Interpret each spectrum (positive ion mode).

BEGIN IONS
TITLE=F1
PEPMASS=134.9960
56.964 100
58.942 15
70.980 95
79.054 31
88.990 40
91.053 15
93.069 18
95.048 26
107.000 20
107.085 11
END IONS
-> Probably not a sample metabolite as such: calcium adduct ion, CaC2H7O4+. (p = 0.93). Elutes at 13.8 min.

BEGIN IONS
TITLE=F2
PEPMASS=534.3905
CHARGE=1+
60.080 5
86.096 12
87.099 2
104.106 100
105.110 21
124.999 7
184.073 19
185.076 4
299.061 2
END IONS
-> A weak lead: LPC O-20:2, C28H56NO6P, [M+H]+. (p = 0.50). Elutes at 13.8 min.
Fragment ions: 184.073 C5H15NO4P+; 124.999 C2H6O4P+; 104.106 C5H14NO+; 86.096 C5H12N+; 60.080 C3H10N+

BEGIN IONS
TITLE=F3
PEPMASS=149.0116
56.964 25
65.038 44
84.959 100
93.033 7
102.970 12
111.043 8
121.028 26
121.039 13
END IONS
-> Probably not a sample metabolite as such: calcium adduct ion, CaC3H9O4+. This scan alone may not settle the call. (p = 0.94). Elutes at 13.8 min.

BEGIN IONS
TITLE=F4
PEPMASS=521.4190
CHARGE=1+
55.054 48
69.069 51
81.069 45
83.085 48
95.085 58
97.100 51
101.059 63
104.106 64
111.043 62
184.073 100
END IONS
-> Fragments with one fitting formula: 111.043 C6H7O2+, 104.106 C5H14NO+, 101.059 C5H9O2+, 97.100 C7H13+, 95.085 C7H11+, 83.085 C6H11+, 81.069 C6H9+, 69.069 C5H9+, 55.054 C4H7+. Elutes at 13.8 min.

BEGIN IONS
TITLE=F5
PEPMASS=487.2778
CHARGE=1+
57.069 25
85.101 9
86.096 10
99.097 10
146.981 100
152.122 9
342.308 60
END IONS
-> Best ion formula, uncertain: C23H45NaO7P+. May be an in-source fragment. (p = 0.78). Elutes at 13.8 min.
Fragment ions: 146.981 C2H5NaO4P+; 85.101 C6H13+; 57.069 C4H9+

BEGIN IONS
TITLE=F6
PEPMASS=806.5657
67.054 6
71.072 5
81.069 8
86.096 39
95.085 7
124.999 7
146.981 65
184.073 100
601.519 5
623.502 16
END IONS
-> Best ion formula, uncertain: C44H82NNaO8P+. Class: Glycerophospholipids. (p = 0.60). Elutes at 13.8 min.
Fragment ions: 146.981 C2H5NaO4P+; 95.085 C7H11+; 86.096 C5H12N+; 81.069 C6H9+; 67.054 C5H7+

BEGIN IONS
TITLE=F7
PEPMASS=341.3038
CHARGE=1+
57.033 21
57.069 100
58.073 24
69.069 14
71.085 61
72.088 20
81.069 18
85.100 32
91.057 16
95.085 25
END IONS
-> Likely the lipid MG 18:0 (C21H42O4, [M+H-H2O]+). (p = 0.78). Elutes at 13.7 min.
Fragment ions: 95.085 C7H11+; 85.100 C6H13+; 81.069 C6H9+; 71.085 C5H11+; 69.069 C5H9+; 57.069 C4H9+; 57.033 C3H5O+

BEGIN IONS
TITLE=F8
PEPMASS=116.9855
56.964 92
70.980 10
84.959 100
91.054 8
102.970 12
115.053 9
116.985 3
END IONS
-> Likely inorganic or metal-containing ion. (p = 0.80). Elutes at 13.8 min.

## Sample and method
Species: Homo sapiens
Mass spectrometer: Orbitrap Fusion Lumos
Method: C18 HSS T3, positive mode
Material: plasma (NIST RM 8231 suite)
Extract: cold ethanol protein precipitation
Group: suite 3 material C
Title: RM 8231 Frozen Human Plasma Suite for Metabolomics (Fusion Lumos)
